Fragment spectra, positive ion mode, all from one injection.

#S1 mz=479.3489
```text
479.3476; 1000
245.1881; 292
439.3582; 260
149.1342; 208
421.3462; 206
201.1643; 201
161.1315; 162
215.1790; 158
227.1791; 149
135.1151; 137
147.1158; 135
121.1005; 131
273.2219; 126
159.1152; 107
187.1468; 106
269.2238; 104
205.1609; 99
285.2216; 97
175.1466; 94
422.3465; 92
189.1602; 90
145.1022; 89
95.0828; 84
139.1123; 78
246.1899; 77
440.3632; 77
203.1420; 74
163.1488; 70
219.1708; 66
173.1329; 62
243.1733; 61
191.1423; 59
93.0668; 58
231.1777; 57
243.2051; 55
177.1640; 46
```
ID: Best ion formula, uncertain: C30H48NaO3+. A better scan would help confirm this. Observed at 448 s.
Assigned peaks: m/z 479.3476 precursor; m/z 439.3582 C30H47O2+ (loss of HNaO); m/z 421.3462 C30H45O+ (loss of H3NaO2); m/z 285.2216 C20H29O+ (loss of C10H19NaO2); m/z 273.2219 C19H29O+; m/z 245.1881 C15H26NaO+; m/z 243.1733 C17H23O+; m/z 227.1791 C17H23+; m/z 219.1708 C13H24NaO+; m/z 215.1790 C16H23+; m/z 203.1420 C14H19O+; m/z 201.1643 C15H21+; m/z 191.1423 C13H19O+; m/z 187.1468 C14H19+; m/z 177.1640 C13H21+; m/z 173.1329 C13H17+; m/z 161.1315 C12H17+; m/z 147.1158 C11H15+; m/z 139.1123 C9H15O+; m/z 121.1005 C9H13+

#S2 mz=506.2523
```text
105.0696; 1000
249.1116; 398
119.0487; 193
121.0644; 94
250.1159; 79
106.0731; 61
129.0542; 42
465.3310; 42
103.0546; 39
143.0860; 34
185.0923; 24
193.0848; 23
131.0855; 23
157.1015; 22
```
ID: Tentatively Cc1ccc(C2OCC(C3OC(c4ccc(C)cc4)OC4COC(c5ccc(C)cc5)OC43)O2)cc1 or a related isomer (C30H32O6, [M+NH4]+). Observed at 451 s.
Structure candidates for C30H32O6 [M+NH4]+, most likely first: Cc1ccc(C2OCC(C3OC(c4ccc(C)cc4)OC4COC(c5ccc(C)cc5)OC43)O2)cc1, p=0.19; not listed, p=0.81
Assigned peaks: m/z 249.1116 C14H17O4+; m/z 129.0542 C6H9O3+; m/z 121.0644 C8H9O+; m/z 119.0487 C8H7O+; m/z 105.0696 C8H9+

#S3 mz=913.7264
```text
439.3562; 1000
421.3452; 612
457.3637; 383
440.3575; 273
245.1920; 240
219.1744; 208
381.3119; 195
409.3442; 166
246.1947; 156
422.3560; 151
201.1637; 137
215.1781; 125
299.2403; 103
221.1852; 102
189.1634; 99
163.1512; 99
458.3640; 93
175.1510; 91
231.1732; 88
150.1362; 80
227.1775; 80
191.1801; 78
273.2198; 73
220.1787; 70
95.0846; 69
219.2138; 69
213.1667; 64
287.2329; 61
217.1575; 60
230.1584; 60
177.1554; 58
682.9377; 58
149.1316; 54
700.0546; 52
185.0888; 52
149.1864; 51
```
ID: Best ion formula, uncertain: C60H97O6+. A better scan would help confirm this. Observed at 448 s.
Assigned peaks: m/z 439.3562 C30H47O2+; m/z 421.3452 C30H45O+; m/z 409.3442 C29H45O+; m/z 273.2198 C19H29O+; m/z 231.1732 C16H23O+; m/z 219.1744 C15H23O+; m/z 217.1575 C15H21O+; m/z 215.1781 C16H23+; m/z 201.1637 C15H21+; m/z 189.1634 C14H21+; m/z 149.1316 C11H17+; m/z 95.0846 C7H11+

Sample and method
Organism: Mus musculus
Mass spectrometer: impact
Study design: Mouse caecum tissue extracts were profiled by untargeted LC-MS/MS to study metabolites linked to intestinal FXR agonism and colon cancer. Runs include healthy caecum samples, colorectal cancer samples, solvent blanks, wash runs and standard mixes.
Material: caecum tissue
Extract: methanol-water (1:1)
Health: healthy
Method: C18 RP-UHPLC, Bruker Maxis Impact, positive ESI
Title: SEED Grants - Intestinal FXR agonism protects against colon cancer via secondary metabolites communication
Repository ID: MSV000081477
